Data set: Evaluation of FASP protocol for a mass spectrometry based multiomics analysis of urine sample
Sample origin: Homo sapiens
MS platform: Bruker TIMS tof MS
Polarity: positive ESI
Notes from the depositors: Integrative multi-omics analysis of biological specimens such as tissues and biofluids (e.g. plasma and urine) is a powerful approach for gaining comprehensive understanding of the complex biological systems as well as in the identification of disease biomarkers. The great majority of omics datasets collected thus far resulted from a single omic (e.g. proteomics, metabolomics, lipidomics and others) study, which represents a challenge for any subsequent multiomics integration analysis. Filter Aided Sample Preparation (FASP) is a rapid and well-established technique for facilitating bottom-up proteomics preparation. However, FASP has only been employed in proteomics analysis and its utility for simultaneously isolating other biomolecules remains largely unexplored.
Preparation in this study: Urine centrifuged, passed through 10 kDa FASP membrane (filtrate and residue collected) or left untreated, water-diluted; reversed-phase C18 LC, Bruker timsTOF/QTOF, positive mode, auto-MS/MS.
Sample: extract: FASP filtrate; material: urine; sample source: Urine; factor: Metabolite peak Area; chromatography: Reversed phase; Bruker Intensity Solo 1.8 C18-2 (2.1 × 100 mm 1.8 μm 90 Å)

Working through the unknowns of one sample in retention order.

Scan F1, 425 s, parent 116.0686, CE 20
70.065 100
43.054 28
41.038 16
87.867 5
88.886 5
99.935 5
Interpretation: Tentatively Proline, O=C(O)C1CCCN1 or a related isomer (C5H9NO2, [M+H]+). Likely class: Carboxylic acids and derivatives.
Peak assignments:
- 41.038 = C3H5+ (C2H5NO2 lost)
- 43.054 = C3H7+ (C2H3NO2 lost)
- 70.065 = C4H8N+ (CH2O2 lost)
Chance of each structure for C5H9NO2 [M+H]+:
- Proline, O=C(O)C1CCCN1, p=40%
- not listed, p=60%

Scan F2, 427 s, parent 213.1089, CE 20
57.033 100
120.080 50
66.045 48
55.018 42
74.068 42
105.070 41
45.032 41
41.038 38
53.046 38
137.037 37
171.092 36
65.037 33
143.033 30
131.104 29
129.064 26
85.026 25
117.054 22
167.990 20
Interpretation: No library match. No confident formula. Small ions: 57.033 C3H5O+, 45.032 C2H5O+, 41.038 C3H5+.

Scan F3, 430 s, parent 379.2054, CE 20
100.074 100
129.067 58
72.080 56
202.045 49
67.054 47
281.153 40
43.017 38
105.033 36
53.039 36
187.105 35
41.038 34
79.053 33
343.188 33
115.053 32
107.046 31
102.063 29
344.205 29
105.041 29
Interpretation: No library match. Formula candidates: C16H31N2O8+, score 0.19. Mass differences fit 2 H2O to 343.188. Small ions: 72.080 C4H10N+, 53.039 C4H5+, 43.017 C2H3O+, 41.038 C3H5+.

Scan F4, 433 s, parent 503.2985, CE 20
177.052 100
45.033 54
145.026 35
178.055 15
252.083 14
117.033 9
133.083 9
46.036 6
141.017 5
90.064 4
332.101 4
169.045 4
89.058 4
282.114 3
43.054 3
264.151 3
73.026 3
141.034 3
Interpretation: Best ion formula, uncertain: C22H47O12+. This ion alone may not settle the call.
Peak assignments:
- 45.033 = C2H5O+
- 117.033 = C8H5O+
- 141.017 = C6H5O4+
- 145.026 = C9H5O2+
- 177.052 = C10H9O3+

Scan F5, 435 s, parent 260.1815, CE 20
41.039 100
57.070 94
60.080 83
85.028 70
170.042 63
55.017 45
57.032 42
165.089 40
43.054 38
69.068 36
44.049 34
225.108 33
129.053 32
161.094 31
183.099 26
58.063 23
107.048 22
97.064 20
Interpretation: Ion formula C13H26NO4+; adduct and structure open. This scan alone may not settle the call.
Peak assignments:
- 41.039 = C3H5+
- 43.054 = C3H7+
- 44.049 = C2H6N+
- 55.017 = C3H3O+
- 57.032 = C3H5O+
- 57.070 = C4H9+
- 58.063 = C3H8N+
- 60.080 = C3H10N+
- 69.068 = C5H9+ (C8H17NO4 lost)
- 85.028 = C4H5O2+ (C9H21NO2 lost)
- 97.064 = C6H9O+ (C7H17NO3 lost)
- 107.048 = C7H7O+ (C6H19NO3 lost)
- 129.053 = C6H9O3+ (C7H17NO lost)
- 161.094 = C11H13O+ (C2H13NO3 lost)
- 165.089 = C10H13O2+ (C3H13NO2 lost)
- 183.099 = C10H15O3+ (C3H11NO lost)

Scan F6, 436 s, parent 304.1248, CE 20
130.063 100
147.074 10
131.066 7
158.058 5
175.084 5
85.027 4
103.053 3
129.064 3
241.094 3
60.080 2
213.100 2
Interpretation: [M+H]+ of C15H17N3O4, probably indol-3-ylacetylglutamine, NC(=O)CCC(NC(=O)Cc1c[nH]c2ccccc12)C(=O)O. Likely class: Carboxylic acids and derivatives.
Peak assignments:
- 85.027 = C4H5O2+
- 130.063 = C9H8N+ indolylmethyl (quinolinium)
- 147.074 = C5H11N2O3+ (piece *NC(CCC(N)=O)C(=O)O)
- 158.058 = C10H8NO+ (piece *C(=O)Cc1c[nH]c2ccccc12)
- 175.084 = C10H11N2O+ (piece *NC(=O)Cc1c[nH]c2ccccc12)
Chance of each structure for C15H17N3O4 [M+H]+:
- indol-3-ylacetylglutamine, NC(=O)CCC(NC(=O)Cc1c[nH]c2ccccc12)C(=O)O, p=71%
- not listed, p=29%

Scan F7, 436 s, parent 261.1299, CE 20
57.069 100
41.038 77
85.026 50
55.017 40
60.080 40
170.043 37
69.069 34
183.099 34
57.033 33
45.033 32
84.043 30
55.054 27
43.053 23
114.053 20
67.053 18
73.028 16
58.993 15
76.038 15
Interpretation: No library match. No confident formula. Small ions: 76.038 C2H6NO2+, 69.069 C5H9+, 60.080 C3H10N+, 57.069 C4H9+, 57.033 C3H5O+, 55.054 C4H7+, 55.017 C3H3O+, 45.033 C2H5O+, 43.053 C3H7+, 41.038 C3H5+.

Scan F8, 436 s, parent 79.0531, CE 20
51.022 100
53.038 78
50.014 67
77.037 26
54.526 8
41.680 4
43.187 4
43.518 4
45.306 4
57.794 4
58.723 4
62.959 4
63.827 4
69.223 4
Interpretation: Ion formula C6H7+; adduct and structure open. This scan alone may not settle the call.
Peak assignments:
- 51.022 = C4H3+ (C2H4 lost)
- 53.038 = C4H5+ (C2H2 lost)

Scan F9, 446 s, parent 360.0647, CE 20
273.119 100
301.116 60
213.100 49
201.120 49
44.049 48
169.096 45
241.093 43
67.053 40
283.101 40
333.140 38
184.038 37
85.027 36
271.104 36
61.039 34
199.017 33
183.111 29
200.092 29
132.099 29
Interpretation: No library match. No confident formula. Small ions: 44.049 C2H6N+.

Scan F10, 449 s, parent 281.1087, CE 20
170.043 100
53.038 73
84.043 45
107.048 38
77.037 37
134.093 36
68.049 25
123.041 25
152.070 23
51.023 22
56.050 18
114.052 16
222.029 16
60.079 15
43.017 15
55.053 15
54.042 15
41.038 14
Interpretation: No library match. Formula candidates: C13H17N2O5+, score 0.15. Small ions: 60.079 C3H10N+, 56.050 C3H6N+, 55.053 C4H7+, 43.017 C2H3O+, 41.038 C3H5+.

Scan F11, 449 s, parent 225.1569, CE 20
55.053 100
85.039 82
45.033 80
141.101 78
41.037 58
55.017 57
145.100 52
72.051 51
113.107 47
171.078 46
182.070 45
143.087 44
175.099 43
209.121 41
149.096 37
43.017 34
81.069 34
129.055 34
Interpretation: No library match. Formula candidates: C12H21N2O2+, score 0.63. Under C12H21N2O2+: main product ions: 149.096 C10H13O+, 145.100 C11H13+, 143.087 C11H11+, 141.101 C7H13N2O+, 113.107 C6H13N2+, 85.039 C3H5N2O+, 81.069 C6H9+, 55.053 C4H7+, 55.017 C3H3O+, 45.033 C2H5O+, 43.017 C2H3O+, 41.037 C3H5+.

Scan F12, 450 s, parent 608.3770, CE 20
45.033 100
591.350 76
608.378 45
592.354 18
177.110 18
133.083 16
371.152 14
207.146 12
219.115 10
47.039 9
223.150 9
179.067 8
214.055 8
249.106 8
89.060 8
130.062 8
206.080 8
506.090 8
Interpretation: [M+NH4]+ of C26H54O14, probably HO-PEG13-OH, OCCOCCOCCOCCOCCOCCOCCOCCOCCOCCOCCOCCOCCO. This scan alone may not settle the call.
Peak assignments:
- 45.033 = C2H5O+
- 89.060 = C4H9O2+ (piece *CCOCCO)
- 177.110 = C8H17O4+ (piece *CCOCCOCCOCCO)
- 206.080 = C11H12NO3+
- 214.055 = C5H12NO8+
- 219.115 = C17H15+
- 591.350 = C26H55O14+ (NH3 lost)
- 608.378 = C26H58NO14+ (precursor)
Chance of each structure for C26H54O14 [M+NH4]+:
- HO-PEG13-OH, OCCOCCOCCOCCOCCOCCOCCOCCOCCOCCOCCOCCOCCO, p=77%
- not listed, p=23%

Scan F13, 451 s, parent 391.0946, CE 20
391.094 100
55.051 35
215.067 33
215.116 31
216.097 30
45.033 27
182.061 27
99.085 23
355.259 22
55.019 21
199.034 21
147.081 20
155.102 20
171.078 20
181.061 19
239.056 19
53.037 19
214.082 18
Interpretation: Ion formula C17H20NaO9+; adduct and structure open. This ion alone may not settle the call.

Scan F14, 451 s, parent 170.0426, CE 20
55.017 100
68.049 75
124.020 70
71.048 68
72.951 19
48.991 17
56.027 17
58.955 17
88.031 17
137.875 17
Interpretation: Best ion formula, uncertain: C5H9NNaO4+. This ion alone may not settle the call.
Peak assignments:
- 48.991 = HO3+ (C5H8NNaO lost)
- 68.049 = C4H6N+ (CH3NaO4 lost)
- 71.048 = C4H7O+ (CH2NNaO3 lost)

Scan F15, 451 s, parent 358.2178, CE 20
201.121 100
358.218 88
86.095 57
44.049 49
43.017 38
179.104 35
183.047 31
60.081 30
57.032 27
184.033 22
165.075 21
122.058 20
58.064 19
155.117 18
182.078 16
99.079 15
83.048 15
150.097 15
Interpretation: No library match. No confident formula. Small ions: 86.095 C5H12N+, 60.081 C3H10N+, 58.064 C3H8N+, 57.032 C3H5O+, 44.049 C2H6N+, 43.017 C2H3O+.

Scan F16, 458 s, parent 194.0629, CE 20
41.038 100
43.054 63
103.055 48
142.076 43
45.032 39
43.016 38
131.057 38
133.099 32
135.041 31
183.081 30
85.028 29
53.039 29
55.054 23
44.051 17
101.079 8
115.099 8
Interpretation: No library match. Formula candidates: C10H12NOS+, score 0.69. If right, neutral C10H11NOS, [M+H]+. Under C10H12NOS+: main product ions: 103.055 C8H7+, 55.054 C4H7+, 53.039 C4H5+, 45.032 C2H5O+, 44.051 C2H6N+, 43.054 C3H7+, 43.016 C2H3O+, 41.038 C3H5+.

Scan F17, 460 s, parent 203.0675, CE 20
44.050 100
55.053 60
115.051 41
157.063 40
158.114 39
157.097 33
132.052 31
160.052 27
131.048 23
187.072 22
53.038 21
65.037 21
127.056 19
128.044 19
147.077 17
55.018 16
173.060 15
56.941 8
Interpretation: Ion formula C12H11O3+; adduct and structure open. This scan alone may not settle the call. Much of the strong signal is not assigned to this ion.

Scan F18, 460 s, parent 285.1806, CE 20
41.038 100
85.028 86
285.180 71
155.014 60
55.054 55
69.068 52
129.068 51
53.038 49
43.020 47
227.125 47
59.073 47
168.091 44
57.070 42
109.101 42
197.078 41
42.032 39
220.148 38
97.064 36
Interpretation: Best ion formula, uncertain: C19H25O2+. This scan alone may not settle the call.

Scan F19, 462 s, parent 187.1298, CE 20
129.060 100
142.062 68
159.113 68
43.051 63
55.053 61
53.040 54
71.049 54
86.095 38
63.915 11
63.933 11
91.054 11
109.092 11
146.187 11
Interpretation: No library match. No confident formula. Small ions: 55.053 C4H7+, 53.040 C4H5+.

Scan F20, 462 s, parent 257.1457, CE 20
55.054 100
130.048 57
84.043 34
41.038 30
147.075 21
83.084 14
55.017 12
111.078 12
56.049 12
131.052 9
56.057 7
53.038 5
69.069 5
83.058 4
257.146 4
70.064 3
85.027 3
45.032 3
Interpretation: Likely formula C12H20N2O4 ([M+H]+, ion C12H21N2O4+).
Peak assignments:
- 41.038 = C3H5+
- 53.038 = C4H5+
- 55.017 = C3H3O+
- 55.054 = C4H7+
- 56.049 = C3H6N+
- 69.069 = C5H9+ (C7H12N2O4 lost)
- 83.058 = C4H7N2+ (C8H14O4 lost)
- 83.084 = C6H11+ (C6H10N2O4 lost)
- 84.043 = C4H6NO+ (C8H15NO3 lost)
- 111.078 = C7H11O+ (C5H10N2O3 lost)
- 130.048 = C5H8NO3+ (C7H13NO lost)
- 147.075 = C5H11N2O3+ (C7H10O lost)
- 257.146 = C12H21N2O4+ (precursor)
Chance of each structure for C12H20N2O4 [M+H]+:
- N(2)-[(2E)-3-methylhex-2-enoyl]-glutamine, CCCC(C)=CC(=O)NC(CCC(N)=O)C(=O)O, p=13%
- 5-amino-2-(hept-2-enoylamino)-5-oxopentanoic acid, CCCCC=CC(=O)NC(CCC(N)=O)C(=O)O (in silico), p=8%
- not listed, p=79%

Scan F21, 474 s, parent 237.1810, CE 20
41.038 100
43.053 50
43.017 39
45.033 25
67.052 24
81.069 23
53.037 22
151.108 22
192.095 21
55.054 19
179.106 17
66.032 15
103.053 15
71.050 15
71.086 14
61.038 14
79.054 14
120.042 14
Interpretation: Ion formula C15H25O2+; adduct and structure open. This scan alone may not settle the call. The spectrum may be mixed.
Peak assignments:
- 41.038 = C3H5+ (C12H20O2 lost)
- 43.017 = C2H3O+ (C13H22O lost)
- 43.053 = C3H7+ (C12H18O2 lost)
- 45.033 = C2H5O+ (C13H20O lost)
- 53.037 = C4H5+ (C11H20O2 lost)
- 55.054 = C4H7+ (C11H18O2 lost)
- 67.052 = C5H7+ (C10H18O2 lost)
- 71.050 = C4H7O+ (C11H18O lost)
- 71.086 = C5H11+ (C10H14O2 lost)
- 79.054 = C6H7+ (C9H18O2 lost)
- 81.069 = C6H9+ (C9H16O2 lost)
- 103.053 = C8H7+ (C7H18O2 lost)
- 179.106 = C11H15O2+ (C4H10 lost)

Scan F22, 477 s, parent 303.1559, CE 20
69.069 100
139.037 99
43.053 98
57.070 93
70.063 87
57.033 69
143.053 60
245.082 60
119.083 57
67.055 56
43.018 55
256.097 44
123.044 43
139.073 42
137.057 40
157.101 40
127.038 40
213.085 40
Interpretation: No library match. No confident formula. Mass differences fit C6H10O4 to 157.101. Small ions: 70.063 C4H8N+, 69.069 C5H9+, 67.055 C5H7+, 57.070 C4H9+, 57.033 C3H5O+, 43.053 C3H7+, 43.018 C2H3O+.

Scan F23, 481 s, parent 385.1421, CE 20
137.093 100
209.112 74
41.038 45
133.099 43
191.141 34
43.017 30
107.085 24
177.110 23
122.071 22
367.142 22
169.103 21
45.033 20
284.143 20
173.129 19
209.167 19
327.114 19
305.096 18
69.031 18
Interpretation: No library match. Formula candidates: C13H25N2O11+, score 0.18. Mass differences fit C6H8O6 to 209.112. Small ions: 45.033 C2H5O+, 43.017 C2H3O+, 41.038 C3H5+. The spectrum may be mixed.

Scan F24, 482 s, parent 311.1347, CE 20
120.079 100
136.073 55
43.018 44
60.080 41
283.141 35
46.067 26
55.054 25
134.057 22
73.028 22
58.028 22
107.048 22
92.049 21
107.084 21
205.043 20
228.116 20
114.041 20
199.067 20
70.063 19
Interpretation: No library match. No confident formula. Mass differences fit CO to 283.141. Small ions: 73.028 C3H5O2+, 70.063 C4H8N+, 60.080 C3H10N+, 58.028 C2H4NO+, 55.054 C4H7+, 46.067 C2H8N+, 43.018 C2H3O+.

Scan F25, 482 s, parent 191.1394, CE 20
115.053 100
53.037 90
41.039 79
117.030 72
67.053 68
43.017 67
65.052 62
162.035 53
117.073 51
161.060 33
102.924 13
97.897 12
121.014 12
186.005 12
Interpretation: Best ion formula, uncertain: C13H19O+. May be an in-source fragment. Much of the strong signal is not assigned to this ion.
